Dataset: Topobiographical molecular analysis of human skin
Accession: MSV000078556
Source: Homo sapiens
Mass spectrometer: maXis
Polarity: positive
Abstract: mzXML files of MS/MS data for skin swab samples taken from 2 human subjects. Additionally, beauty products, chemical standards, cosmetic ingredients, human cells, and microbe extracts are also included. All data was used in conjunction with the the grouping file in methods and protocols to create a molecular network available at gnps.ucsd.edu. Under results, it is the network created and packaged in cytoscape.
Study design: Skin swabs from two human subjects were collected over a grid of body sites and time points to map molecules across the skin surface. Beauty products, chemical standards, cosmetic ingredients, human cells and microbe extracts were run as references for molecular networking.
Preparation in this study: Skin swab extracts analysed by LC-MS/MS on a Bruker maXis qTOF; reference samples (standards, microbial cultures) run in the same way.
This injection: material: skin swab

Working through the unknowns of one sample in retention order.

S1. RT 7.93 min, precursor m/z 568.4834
133.086 (23), 177.111 (10), 221.139 (5), 313.312 (9), 327.200 (20, C14H31O8+), 328.204 (5), 357.332 (9), 551.451 (100, C30H63O8+ loss of NH3), 552.453 (40), 568.476 (100, C30H66NO8+ precursor)
Annotation: [M+NH4]+ of C30H62O8; a weak lead is CCCCCCCCCCCCCCCCOCCOCCOCCOCCOCCOCCOCCO or something close to it. Likely class: Organooxygen compounds.
Candidates for C30H62O8 [M+NH4]+, with the chance of each: CCCCCCCCCCCCCCCCOCCOCCOCCOCCOCCOCCOCCO: 54%; CCCCCCCCC(CCCCCC)COCCOCCOCCOCCOCCOCCOCCO: 4%; not listed: 42%

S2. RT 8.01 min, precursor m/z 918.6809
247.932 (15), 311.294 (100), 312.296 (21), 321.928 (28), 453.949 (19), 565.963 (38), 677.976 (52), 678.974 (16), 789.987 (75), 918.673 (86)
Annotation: Tentative composition C46H96NO16+. A better scan would help confirm this. Much of the strong signal is not assigned to this ion.

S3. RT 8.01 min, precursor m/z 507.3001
142.097 (8), 148.963 (7), 188.100 (7), 241.813 (7), 405.357 (7), 427.337 (100, C23H48NaO5+ loss of SO3), 428.342 (34), 463.371 (8), 485.808 (12), 492.378 (7)
Annotation: Tentative composition C23H48NaO8S+. A better scan would help confirm this.
Candidates for C23H48O8S [M+Na]+, with the chance of each: CCCCCCCCCCCCCCCOCCOCCOCCOCCOS(=O)(=O)O: 30%; not listed: 70%

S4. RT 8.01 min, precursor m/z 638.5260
133.085 (7), 177.115 (5), 221.138 (5), 265.165 (5), 309.190 (5, C14H29O7+), 371.229 (9, C16H35O9+), 533.455 (4), 621.493 (42, C34H69O9+ loss of NH3), 622.492 (12, C33H68NO9+ loss of CH4), 638.518 (100, C34H72NO9+ precursor)
Annotation: Tentative composition C34H72NO9+. A better scan would help confirm this.

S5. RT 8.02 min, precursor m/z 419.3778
107.066 (14), 125.132 (12, C9H17+), 133.085 (59), 134.089 (15), 177.112 (32), 187.147 (11, C14H19+), 195.122 (100, C8H19O5+), 313.314 (12), 375.339 (11), 419.373 (78, C24H51O5+ precursor)
Annotation: [M+H]+ of C24H50O5; a weak lead is 2-[2-[2-(2-hexadecoxyethoxy)ethoxy]ethoxy]ethanol, CCCCCCCCCCCCCCCCOCCOCCOCCOCCO or something close to it. Likely class: Organooxygen compounds.
Candidates for C24H50O5 [M+H]+, with the chance of each: 2-[2-[2-(2-hexadecoxyethoxy)ethoxy]ethoxy]ethanol, CCCCCCCCCCCCCCCCOCCOCCOCCOCCO: 53%; not listed: 47%

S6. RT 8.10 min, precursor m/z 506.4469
111.116 (4), 125.135 (5), 133.085 (10), 177.112 (12), 221.138 (6), 239.147 (21, C10H23O6+), 339.326 (5), 489.414 (100, C28H57O6+ loss of NH3), 490.417 (30), 491.419 (8)
Annotation: [M+NH4]+ of C28H56O6; a weak lead is CCCCCCCCC=CCCCCCCCCOCCOCCOCCOCCOCCO or something close to it.
Candidates for C28H56O6 [M+NH4]+, with the chance of each: CCCCCCCCC=CCCCCCCCCOCCOCCOCCOCCOCCO: 58%; not listed: 42%

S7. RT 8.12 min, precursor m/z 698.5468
133.088 (5), 159.043 (5, C10H7O2+), 311.293 (100, C20H39O2+), 312.297 (21), 313.296 (8), 408.785 (5), 681.519 (20, C36H73O11+ loss of NH3), 682.523 (7), 683.522 (6), 698.539 (87, C36H76NO11+ precursor)
Annotation: [M+NH4]+ of C36H72O11; a weak lead is CCCCCCCCCCCCCCCCCC(=O)OCCOCCOCCOCCOCCOCCOCCOCCOCCO or something close to it. Likely class: Fatty Acyls.
Candidates for C36H72O11 [M+NH4]+, with the chance of each: CCCCCCCCCCCCCCCCCC(=O)OCCOCCOCCOCCOCCOCCOCCOCCOCCO: 65%; not listed: 35%

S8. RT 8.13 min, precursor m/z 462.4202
107.964 (5), 113.131 (6, C8H17+), 133.085 (8), 133.112 (6), 177.115 (13), 195.122 (35, C8H19O5+), 423.317 (8), 445.387 (100, C26H53O5+ loss of NH3), 446.390 (28), 447.393 (6)
Annotation: [M+NH4]+ of C26H52O5; a weak lead is 2-[2-[2-(2-octadec-9-enoxyethoxy)ethoxy]ethoxy]ethanol, CCCCCCCCC=CCCCCCCCCOCCOCCOCCOCCO or something close to it. Likely class: Organooxygen compounds.
Candidates for C26H52O5 [M+NH4]+, with the chance of each: 2-[2-[2-(2-octadec-9-enoxyethoxy)ethoxy]ethoxy]ethanol, CCCCCCCCC=CCCCCCCCCOCCOCCOCCOCCO: 63%; not listed: 37%

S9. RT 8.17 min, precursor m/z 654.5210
177.110 (10), 225.125 (8, C16H17O+), 311.294 (100, C20H39O2+), 312.301 (15), 338.106 (8), 356.323 (11), 604.897 (8), 637.486 (24, C34H69O10+ loss of NH3), 638.490 (15), 654.515 (78, C34H72NO10+ precursor)
Annotation: [M+NH4]+ of C34H68O10; probably CCCCCCCCCCCCCCCCCC(=O)OCCOCCOCCOCCOCCOCCOCCOCCO or a near isomer.
Candidates for C34H68O10 [M+NH4]+, with the chance of each: CCCCCCCCCCCCCCCCCC(=O)OCCOCCOCCOCCOCCOCCOCCOCCO: 71%; not listed: 29%

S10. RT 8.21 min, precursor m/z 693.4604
204.157 (5), 211.091 (4, C9H16NaO4+), 227.137 (4, C14H20NaO+), 307.225 (5), 359.234 (5), 379.243 (5), 398.221 (5), 416.231 (6), 691.443 (15), 693.453 (100, C37H66NaO10+ precursor)
Annotation: Tentative composition C37H66NaO10+. Another ion of the same compound would help confirm this.

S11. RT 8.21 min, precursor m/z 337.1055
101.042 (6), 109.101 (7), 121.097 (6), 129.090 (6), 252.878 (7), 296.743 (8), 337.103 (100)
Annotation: Tentative composition C18H18NaO5+. Another ion of the same compound would help confirm this.

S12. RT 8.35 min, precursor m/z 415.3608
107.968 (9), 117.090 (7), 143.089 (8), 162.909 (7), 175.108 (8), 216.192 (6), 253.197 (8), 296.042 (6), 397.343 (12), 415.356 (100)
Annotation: Tentative composition C28H47O2+. A better scan would help confirm this.

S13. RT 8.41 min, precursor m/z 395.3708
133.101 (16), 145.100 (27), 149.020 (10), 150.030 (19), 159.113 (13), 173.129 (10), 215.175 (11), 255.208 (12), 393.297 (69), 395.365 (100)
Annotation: Tentative composition C29H47+. A better scan would help confirm this.

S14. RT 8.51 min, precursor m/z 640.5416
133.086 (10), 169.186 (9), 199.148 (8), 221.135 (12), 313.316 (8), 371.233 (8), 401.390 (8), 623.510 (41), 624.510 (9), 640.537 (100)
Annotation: Tentative composition C34H74NO9+. A better scan would help confirm this.

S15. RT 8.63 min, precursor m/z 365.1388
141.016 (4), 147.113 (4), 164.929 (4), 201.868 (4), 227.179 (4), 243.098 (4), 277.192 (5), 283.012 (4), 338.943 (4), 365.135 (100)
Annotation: Tentative composition C20H22NaO5+. A better scan would help confirm this.

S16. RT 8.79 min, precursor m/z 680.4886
251.046 (11), 327.072 (14), 383.139 (23, C22H24O4P+), 384.136 (10, C21H23NO4P+), 439.200 (31, C26H32O4P+), 495.264 (20, C30H40O4P+), 607.392 (9, C38H56O4P+ loss of C4H11N), 663.451 (100, C42H64O4P+ loss of NH3), 664.460 (46), 665.460 (12)
Annotation: [M+NH4]+ of C42H63O4P, probably Tris(2,4-di-tert-butylphenyl)phosphate, CC(C)(C)c1ccc(OP(=O)(Oc2ccc(C(C)(C)C)cc2C(C)(C)C)Oc2ccc(C(C)(C)C)cc2C(C)(C)C)c(C(C)(C)C)c1.
Candidates for C42H63O4P [M+NH4]+, with the chance of each: Tris(2,4-di-tert-butylphenyl)phosphate, CC(C)(C)c1ccc(OP(=O)(Oc2ccc(C(C)(C)C)cc2C(C)(C)C)Oc2ccc(C(C)(C)C)cc2C(C)(C)C)c(C(C)(C)C)c1: 81%; not listed: 19%

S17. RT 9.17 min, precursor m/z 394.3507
106.064 (7, C7H8N+), 107.967 (3), 132.077 (3), 133.086 (3), 134.097 (26, C9H12N+), 179.090 (3), 322.249 (3, C23H32N+ loss of C5H12), 323.256 (4), 350.243 (3), 394.346 (100, C28H44N+ precursor)
Annotation: [M+H]+ of C28H43N; a weak lead is DODPA, CC(C)(C)CC(C)(C)c1ccc(Nc2ccc(C(C)(C)CC(C)(C)C)cc2)cc1 or something close to it. Likely class: Benzene and substituted derivatives.
Candidates for C28H43N [M+H]+, with the chance of each: DODPA, CC(C)(C)CC(C)(C)c1ccc(Nc2ccc(C(C)(C)CC(C)(C)C)cc2)cc1: 43%; not listed: 57%

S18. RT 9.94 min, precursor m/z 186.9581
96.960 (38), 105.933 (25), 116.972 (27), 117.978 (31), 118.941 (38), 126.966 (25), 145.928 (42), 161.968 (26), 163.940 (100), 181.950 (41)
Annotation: Likely inorganic or metal-containing ion.

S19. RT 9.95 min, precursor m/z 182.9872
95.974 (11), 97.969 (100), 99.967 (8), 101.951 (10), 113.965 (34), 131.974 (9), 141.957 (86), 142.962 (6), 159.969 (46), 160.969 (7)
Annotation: Likely inorganic or metal-containing ion.
